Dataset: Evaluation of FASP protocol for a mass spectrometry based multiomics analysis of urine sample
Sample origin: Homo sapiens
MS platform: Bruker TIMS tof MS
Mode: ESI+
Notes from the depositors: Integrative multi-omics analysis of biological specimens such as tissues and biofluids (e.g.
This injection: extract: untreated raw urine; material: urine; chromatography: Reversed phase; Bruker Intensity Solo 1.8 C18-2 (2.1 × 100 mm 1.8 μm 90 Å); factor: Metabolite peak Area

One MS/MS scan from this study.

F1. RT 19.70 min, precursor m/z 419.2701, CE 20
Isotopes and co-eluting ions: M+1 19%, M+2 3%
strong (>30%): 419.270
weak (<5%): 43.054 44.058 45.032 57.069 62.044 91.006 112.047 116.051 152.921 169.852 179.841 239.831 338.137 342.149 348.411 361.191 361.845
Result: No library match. No confident formula. Small ions: 57.069 C4H9+, 45.032 C2H5O+, 43.054 C3H7+.
